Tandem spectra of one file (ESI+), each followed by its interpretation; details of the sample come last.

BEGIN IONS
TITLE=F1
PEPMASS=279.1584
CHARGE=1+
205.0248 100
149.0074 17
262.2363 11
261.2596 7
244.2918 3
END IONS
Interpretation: Best ion formula, uncertain: C16H23O4+. Some main peaks are unassigned, so the spectrum may be mixed. Observed at 470 s.

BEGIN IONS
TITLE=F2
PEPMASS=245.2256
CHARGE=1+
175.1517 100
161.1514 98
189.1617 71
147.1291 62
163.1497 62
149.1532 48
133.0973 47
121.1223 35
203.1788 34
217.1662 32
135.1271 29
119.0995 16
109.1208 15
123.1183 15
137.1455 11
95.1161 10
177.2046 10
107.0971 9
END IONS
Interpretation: Composition C18H29+; not identified further. May be an in-source fragment. Some main peaks are unassigned, so the spectrum may be mixed. Observed at 490 s.

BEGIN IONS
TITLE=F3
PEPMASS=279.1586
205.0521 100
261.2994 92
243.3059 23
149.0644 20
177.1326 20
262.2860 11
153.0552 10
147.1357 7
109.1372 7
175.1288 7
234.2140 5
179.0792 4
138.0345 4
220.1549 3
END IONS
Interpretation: Best ion formula, uncertain: C16H23O4+. This scan alone may not settle the call. Some main peaks are unassigned, so the spectrum may be mixed. Observed at 492 s.

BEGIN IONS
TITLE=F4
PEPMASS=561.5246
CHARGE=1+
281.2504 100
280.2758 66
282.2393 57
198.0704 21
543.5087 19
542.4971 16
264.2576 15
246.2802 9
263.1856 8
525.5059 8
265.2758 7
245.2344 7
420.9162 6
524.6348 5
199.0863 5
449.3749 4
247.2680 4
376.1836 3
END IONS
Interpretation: Best ion formula, uncertain: C36H67N2O2+. The selected precursor is its M+2 isotope peak. Observed at 493 s.

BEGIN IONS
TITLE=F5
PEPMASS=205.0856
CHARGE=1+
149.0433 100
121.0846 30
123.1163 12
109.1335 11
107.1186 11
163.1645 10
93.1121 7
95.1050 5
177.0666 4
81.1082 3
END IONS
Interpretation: Best ion formula, uncertain: C12H13O3+. This scan alone may not settle the call. Some main peaks are unassigned, so the spectrum may be mixed. Observed at 497 s.

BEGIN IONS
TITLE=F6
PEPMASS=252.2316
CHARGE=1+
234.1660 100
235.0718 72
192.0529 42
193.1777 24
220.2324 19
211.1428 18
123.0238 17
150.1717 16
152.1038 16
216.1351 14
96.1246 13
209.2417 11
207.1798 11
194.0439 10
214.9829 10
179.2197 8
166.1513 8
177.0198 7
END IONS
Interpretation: Best ion formula, uncertain: C16H30NO+. This scan alone may not settle the call. Some main peaks are unassigned, so the spectrum may be mixed. Observed at 509 s.

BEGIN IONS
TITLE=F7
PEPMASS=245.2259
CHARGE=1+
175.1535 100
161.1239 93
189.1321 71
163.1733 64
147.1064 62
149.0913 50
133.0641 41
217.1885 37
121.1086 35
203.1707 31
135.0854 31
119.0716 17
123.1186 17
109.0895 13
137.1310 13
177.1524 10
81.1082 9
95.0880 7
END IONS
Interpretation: Best ion formula, uncertain: C18H29+. May be an in-source fragment. Some main peaks are unassigned, so the spectrum may be mixed. Observed at 511 s.

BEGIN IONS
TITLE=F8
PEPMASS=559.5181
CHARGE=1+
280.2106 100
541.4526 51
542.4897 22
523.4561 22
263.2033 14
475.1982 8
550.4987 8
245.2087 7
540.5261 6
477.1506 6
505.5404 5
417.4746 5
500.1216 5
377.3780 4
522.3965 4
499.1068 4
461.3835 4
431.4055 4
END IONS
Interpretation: Best ion formula, uncertain: C36H67N2O2+. This scan alone may not settle the call. Some main peaks are unassigned, so the spectrum may be mixed. Observed at 512 s.

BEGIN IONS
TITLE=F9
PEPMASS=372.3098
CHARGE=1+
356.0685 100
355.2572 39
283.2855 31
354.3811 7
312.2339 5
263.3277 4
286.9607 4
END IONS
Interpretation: Best ion formula, uncertain: C21H42NO4+. Some main peaks are unassigned, so the spectrum may be mixed. Observed at 514 s.

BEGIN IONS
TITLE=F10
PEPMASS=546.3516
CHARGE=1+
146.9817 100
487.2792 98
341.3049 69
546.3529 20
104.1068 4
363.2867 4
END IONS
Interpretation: Probably LPC 18:0, C26H54NO7P, as [M+Na]+. Confidence 0.74. Observed at 519 s.
Assigned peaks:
546.3529 = precursor
487.2792 = C23H45NaO7P+
341.3049 = C21H41O3+
146.9817 = C2H5NaO4P+

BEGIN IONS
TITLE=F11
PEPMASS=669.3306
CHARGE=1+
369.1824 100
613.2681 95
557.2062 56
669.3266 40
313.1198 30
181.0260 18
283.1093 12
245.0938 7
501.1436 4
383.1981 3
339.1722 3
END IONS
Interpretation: Neutral losses: C4H8 to 613.2681. Ranked ion formulas (unconfirmed): C34H55O9P2+ 0.17. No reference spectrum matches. Observed at 525 s.

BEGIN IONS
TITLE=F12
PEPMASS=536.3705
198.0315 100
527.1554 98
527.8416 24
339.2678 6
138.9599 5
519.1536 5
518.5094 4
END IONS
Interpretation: Composition C27H55NO7P+; not identified further. This scan alone may not settle the call. Some main peaks are unassigned, so the spectrum may be mixed. Observed at 536 s.

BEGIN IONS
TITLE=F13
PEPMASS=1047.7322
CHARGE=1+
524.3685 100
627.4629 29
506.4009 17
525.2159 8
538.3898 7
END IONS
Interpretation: Composition C52H109N2O14P2+; not identified further. This scan alone may not settle the call. Some main peaks are unassigned, so the spectrum may be mixed. Observed at 539 s.

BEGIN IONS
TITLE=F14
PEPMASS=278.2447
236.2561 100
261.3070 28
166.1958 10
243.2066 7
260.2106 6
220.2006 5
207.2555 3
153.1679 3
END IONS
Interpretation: Best ion formula, uncertain: C16H33NNaO+. Another ion of the same compound would help confirm this. Some main peaks are unassigned, so the spectrum may be mixed. Observed at 549 s.

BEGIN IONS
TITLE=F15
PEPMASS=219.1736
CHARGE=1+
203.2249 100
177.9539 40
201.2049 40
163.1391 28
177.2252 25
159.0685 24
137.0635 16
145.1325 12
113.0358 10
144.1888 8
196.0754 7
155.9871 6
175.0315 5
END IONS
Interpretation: Best ion formula, uncertain: C15H23O+. This scan alone may not settle the call. Some main peaks are unassigned, so the spectrum may be mixed. Observed at 552 s.

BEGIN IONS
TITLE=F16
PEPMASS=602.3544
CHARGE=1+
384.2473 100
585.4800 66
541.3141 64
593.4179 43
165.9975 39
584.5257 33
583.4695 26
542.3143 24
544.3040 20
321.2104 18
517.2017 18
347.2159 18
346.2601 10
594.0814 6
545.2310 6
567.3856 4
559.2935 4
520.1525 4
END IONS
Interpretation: Composition C34H49N3NaO5+; not identified further. This scan alone may not settle the call. Observed at 553 s.

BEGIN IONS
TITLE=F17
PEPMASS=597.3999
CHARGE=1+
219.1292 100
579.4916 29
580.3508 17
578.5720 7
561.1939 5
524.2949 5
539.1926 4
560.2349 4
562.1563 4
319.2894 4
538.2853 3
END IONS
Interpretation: Best ion formula, uncertain: C34H53N4O5+. Another ion of the same compound would help confirm this. Some main peaks are unassigned, so the spectrum may be mixed. Observed at 557 s.

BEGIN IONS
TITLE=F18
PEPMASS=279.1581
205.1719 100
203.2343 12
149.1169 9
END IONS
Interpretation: Best ion formula, uncertain: C16H23O4+. Some main peaks are unassigned, so the spectrum may be mixed. Observed at 569 s.

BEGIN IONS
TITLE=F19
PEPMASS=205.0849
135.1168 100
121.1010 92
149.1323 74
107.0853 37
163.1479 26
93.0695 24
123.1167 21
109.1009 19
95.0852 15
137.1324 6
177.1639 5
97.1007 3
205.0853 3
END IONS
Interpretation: Composition C12H13O3+; not identified further. Observed at 571 s.

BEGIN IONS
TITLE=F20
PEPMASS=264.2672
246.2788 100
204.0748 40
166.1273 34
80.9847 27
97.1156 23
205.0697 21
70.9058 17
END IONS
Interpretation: Best ion formula, uncertain: C18H34N+. This scan alone may not settle the call. Some main peaks are unassigned, so the spectrum may be mixed. Observed at 571 s.

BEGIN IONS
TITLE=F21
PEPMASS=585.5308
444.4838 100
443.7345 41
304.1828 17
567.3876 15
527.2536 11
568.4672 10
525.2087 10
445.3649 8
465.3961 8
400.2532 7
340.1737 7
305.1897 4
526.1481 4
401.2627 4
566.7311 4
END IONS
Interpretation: Composition C36H70N2NaO2+; not identified further. Another ion of the same compound would help confirm this. Observed at 572 s.

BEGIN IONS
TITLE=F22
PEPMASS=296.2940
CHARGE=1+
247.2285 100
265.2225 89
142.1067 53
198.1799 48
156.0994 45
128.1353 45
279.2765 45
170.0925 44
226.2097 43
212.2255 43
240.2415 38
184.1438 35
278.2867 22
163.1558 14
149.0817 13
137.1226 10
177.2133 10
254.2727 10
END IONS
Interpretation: Best ion formula, uncertain: C19H38NO+. Some main peaks are unassigned, so the spectrum may be mixed. Observed at 593 s.

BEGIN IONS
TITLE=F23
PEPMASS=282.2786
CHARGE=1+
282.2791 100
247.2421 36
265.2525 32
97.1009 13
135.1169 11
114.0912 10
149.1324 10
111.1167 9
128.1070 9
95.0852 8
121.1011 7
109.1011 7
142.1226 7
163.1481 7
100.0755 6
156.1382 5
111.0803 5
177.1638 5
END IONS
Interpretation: A weak lead: FA 18:1 amide, C18H35NO, [M+H]+. Confidence 0.61. Observed at 634 s.
Assigned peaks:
282.2791 = precursor
265.2525 = C18H33O+
247.2421 = C18H31+
156.1382 = C9H18NO+
149.1324 = C11H17+
142.1226 = C8H16NO+
135.1169 = C10H15+
128.1070 = C7H14NO+
121.1011 = C9H13+
114.0912 = C6H12NO+
111.1167 = C8H15+
111.0803 = C7H11O+
109.1011 = C8H13+
100.0755 = C5H10NO+
97.1009 = C7H13+
95.0852 = C7H11+

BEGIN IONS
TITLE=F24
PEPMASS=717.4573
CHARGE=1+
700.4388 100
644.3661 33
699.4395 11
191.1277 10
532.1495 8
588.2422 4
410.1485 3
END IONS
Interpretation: Best ion formula, uncertain: C42H61N4O6+. This scan alone may not settle the call. Observed at 635 s.

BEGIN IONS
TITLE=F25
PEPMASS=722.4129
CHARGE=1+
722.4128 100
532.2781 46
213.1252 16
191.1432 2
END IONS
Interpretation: [M+Na]+ of C42H57N3O6; best candidate, uncertain: Antioxidant TH-1790, Cc1cc(C(C)(C)C)c(O)c(C)c1Cn1c(=O)n(Cc2c(C)cc(C(C)(C)C)c(O)c2C)c(=O)n(Cc2c(C)cc(C(C)(C)C)c(O)c2C)c1=O. Likely class: Benzene and substituted derivatives. Confidence 0.57. Observed at 638 s.
Assigned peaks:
722.4128 = precursor
213.1252 = C13H18NaO+
191.1432 = C13H19O+
Structure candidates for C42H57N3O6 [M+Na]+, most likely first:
Antioxidant TH-1790, Cc1cc(C(C)(C)C)c(O)c(C)c1Cn1c(=O)n(Cc2c(C)cc(C(C)(C)C)c(O)c2C)c(=O)n(Cc2c(C)cc(C(C)(C)C)c(O)c2C)c1=O (0.57)
CCc1cc(Cn2c(=O)n(Cc3cc(CC)c(O)c(C(C)(C)C)c3)c(=O)n(Cc3cc(CC)c(O)c(C(C)(C)C)c3)c2=O)cc(C(C)(C)C)c1O (0.04)
CC(C)c1cc(Cn2c(=O)n(Cc3cc(C(C)C)c(O)c(C(C)C)c3)c(=O)n(Cc3cc(C(C)C)c(O)c(C(C)C)c3)c2=O)cc(C(C)C)c1O (0.04)
other (0.35)

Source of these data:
Organism or sample type: Homo sapiens
Extract: modified Folch chloroform/methanol
Method: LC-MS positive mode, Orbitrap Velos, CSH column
Material: plasma
Data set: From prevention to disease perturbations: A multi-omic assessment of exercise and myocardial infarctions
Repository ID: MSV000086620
